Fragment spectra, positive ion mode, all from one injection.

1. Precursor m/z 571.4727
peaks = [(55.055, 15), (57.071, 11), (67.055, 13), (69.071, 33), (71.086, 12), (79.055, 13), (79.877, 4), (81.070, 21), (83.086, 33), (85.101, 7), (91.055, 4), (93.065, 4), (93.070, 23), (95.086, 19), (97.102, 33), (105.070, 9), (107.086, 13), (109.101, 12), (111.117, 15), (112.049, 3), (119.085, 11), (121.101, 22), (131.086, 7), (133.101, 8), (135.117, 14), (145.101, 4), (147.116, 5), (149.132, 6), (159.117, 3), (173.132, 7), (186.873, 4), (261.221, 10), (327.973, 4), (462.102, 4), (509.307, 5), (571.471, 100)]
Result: Ion formula probably C37H63O4+. tR 6.3 min.
Annotated peaks: 55.055: C4H7+; 57.071: C4H9+; 67.055: C5H7+; 69.071: C5H9+; 71.086: C5H11+; 79.055: C6H7+; 81.070: C6H9+; 83.086: C6H11+; 85.101: C6H13+; 91.055: C7H7+; 93.070: C7H9+; 95.086: C7H11+; 97.102: C7H13+; 105.070: C8H9+; 107.086: C8H11+; 109.101: C8H13+; 111.117: C8H15+; 119.085: C9H11+; 121.101: C9H13+; 131.086: C10H11+; 133.101: C10H13+; 135.117: C10H15+; 145.101: C11H13+; 147.116: C11H15+; 149.132: C11H17+; 159.117: C12H15+; 173.132: C13H17+; 261.221: C18H29O+; 571.471: precursor

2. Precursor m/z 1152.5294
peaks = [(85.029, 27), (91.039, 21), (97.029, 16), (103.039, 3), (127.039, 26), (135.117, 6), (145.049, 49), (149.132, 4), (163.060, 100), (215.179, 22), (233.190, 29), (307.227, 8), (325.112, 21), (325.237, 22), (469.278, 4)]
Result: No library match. No formula scored well. Low-mass fragments fit 135.117 C10H15+, 127.039 C6H7O3+, 97.029 C5H5O2+, 91.039 C3H7O3+, 85.029 C4H5O2+. tR 6.3 min.

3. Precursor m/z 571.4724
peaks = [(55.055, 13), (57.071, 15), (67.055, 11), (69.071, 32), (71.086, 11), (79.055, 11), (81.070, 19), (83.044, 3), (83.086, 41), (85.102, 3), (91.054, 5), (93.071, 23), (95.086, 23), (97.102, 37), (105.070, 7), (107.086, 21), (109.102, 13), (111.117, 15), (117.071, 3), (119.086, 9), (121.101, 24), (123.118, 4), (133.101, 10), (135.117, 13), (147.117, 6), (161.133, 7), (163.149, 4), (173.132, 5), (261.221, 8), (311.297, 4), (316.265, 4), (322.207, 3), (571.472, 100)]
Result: Ion formula probably C37H63O4+. tR 6.3 min.
Annotated peaks: 55.055: C4H7+; 57.071: C4H9+; 67.055: C5H7+; 69.071: C5H9+; 71.086: C5H11+; 79.055: C6H7+; 81.070: C6H9+; 83.086: C6H11+; 85.102: C6H13+; 91.054: C7H7+; 93.071: C7H9+; 95.086: C7H11+; 97.102: C7H13+; 105.070: C8H9+; 107.086: C8H11+; 109.102: C8H13+; 111.117: C8H15+; 117.071: C9H9+; 119.086: C9H11+; 121.101: C9H13+; 123.118: C9H15+; 133.101: C10H13+; 135.117: C10H15+; 147.117: C11H15+; 161.133: C12H17+; 163.149: C12H19+; 173.132: C13H17+; 261.221: C18H29O+; 571.472: precursor

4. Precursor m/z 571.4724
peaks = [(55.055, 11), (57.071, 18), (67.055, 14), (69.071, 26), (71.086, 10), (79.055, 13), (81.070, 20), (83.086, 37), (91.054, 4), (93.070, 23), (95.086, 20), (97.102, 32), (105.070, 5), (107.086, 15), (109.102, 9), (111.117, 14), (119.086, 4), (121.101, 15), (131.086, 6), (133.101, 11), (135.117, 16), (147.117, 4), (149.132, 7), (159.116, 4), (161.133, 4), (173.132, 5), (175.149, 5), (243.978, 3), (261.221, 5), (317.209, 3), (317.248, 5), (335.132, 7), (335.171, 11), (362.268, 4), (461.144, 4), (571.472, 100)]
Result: Ion formula probably C37H63O4+. tR 6.3 min.
Annotated peaks: 55.055: C4H7+; 57.071: C4H9+; 67.055: C5H7+; 69.071: C5H9+; 71.086: C5H11+; 79.055: C6H7+; 81.070: C6H9+; 83.086: C6H11+; 91.054: C7H7+; 93.070: C7H9+; 95.086: C7H11+; 97.102: C7H13+; 105.070: C8H9+; 107.086: C8H11+; 109.102: C8H13+; 111.117: C8H15+; 119.086: C9H11+; 121.101: C9H13+; 131.086: C10H11+; 133.101: C10H13+; 135.117: C10H15+; 147.117: C11H15+; 149.132: C11H17+; 161.133: C12H17+; 173.132: C13H17+; 175.149: C13H19+; 261.221: C18H29O+; 317.248: C21H33O2+; 571.472: precursor

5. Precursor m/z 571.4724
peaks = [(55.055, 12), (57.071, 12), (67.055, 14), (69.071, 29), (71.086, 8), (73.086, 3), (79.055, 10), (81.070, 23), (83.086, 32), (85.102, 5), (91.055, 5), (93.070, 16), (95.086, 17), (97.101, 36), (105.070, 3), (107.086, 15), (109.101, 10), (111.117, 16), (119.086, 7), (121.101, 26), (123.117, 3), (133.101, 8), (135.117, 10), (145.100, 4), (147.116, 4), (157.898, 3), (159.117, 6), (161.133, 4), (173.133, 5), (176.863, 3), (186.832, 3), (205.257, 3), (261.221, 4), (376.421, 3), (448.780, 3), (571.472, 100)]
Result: Ion formula probably C37H63O4+. tR 6.3 min.
Annotated peaks: 55.055: C4H7+; 57.071: C4H9+; 67.055: C5H7+; 69.071: C5H9+; 71.086: C5H11+; 79.055: C6H7+; 81.070: C6H9+; 83.086: C6H11+; 85.102: C6H13+; 91.055: C7H7+; 93.070: C7H9+; 95.086: C7H11+; 97.101: C7H13+; 105.070: C8H9+; 107.086: C8H11+; 109.101: C8H13+; 111.117: C8H15+; 119.086: C9H11+; 121.101: C9H13+; 123.117: C9H15+; 133.101: C10H13+; 135.117: C10H15+; 147.116: C11H15+; 159.117: C12H15+; 161.133: C12H17+; 173.133: C13H17+; 261.221: C18H29O+; 571.472: precursor

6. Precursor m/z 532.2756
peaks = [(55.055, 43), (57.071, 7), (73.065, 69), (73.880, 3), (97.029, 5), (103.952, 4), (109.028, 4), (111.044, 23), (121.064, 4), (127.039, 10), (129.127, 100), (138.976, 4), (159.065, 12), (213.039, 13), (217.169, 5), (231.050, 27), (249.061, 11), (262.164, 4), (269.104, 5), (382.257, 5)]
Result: Likely formula C25H38O11 ([M+NH4]+, ion C25H42NO11+). tR 6.3 min.
Annotated peaks: 55.055: C4H7+; 57.071: C4H9+; 73.065: C4H9O+; 97.029: C5H5O2+; 111.044: C6H7O2+; 121.064: C8H9O+; 127.039: C6H7O3+; 129.127: C8H17O+; 159.065: C7H11O4+; 213.039: C9H9O6+; 231.050: C9H11O7+; 249.061: C9H13O8+

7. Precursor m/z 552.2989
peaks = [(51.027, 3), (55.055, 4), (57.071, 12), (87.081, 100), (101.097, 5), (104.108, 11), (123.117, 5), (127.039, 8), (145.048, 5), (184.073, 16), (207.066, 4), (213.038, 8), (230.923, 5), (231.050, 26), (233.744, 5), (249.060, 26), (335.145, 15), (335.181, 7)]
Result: Likely formula C25H42O12 ([M+NH4]+, ion C25H46NO12+). This scan alone may not settle the call. tR 6.3 min.
Annotated peaks: 57.071: C4H9+; 87.081: C5H11O+; 101.097: C6H13O+; 123.117: C9H15+; 127.039: C6H7O3+; 184.073: C9H12O4+•; 207.066: C11H11O4+; 231.050: C9H11O7+

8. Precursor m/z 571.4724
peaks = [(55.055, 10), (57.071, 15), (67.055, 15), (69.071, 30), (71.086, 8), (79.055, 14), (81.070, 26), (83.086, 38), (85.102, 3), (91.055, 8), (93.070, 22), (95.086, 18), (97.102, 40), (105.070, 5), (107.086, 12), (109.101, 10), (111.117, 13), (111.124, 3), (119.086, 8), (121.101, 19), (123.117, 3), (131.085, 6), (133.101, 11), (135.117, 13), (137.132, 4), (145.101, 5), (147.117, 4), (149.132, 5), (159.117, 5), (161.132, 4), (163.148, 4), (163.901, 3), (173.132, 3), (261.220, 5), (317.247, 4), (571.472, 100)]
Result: Ion formula probably C37H63O4+. tR 6.4 min.
Annotated peaks: 55.055: C4H7+; 57.071: C4H9+; 67.055: C5H7+; 69.071: C5H9+; 71.086: C5H11+; 79.055: C6H7+; 81.070: C6H9+; 83.086: C6H11+; 85.102: C6H13+; 91.055: C7H7+; 93.070: C7H9+; 95.086: C7H11+; 97.102: C7H13+; 105.070: C8H9+; 107.086: C8H11+; 109.101: C8H13+; 111.117: C8H15+; 119.086: C9H11+; 121.101: C9H13+; 123.117: C9H15+; 131.085: C10H11+; 133.101: C10H13+; 135.117: C10H15+; 137.132: C10H17+; 145.101: C11H13+; 147.117: C11H15+; 149.132: C11H17+; 159.117: C12H15+; 161.132: C12H17+; 163.148: C12H19+; 173.132: C13H17+; 317.247: C21H33O2+; 571.472: precursor

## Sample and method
Source: Levisticum officinale
Mass spectrometer: Orbitrap Fusion
Study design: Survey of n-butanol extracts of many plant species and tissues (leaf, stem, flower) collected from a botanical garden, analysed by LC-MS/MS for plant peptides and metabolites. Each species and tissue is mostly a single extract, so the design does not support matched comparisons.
Run details: material: leaf; setting: botanical garden, adult live plants
Dataset: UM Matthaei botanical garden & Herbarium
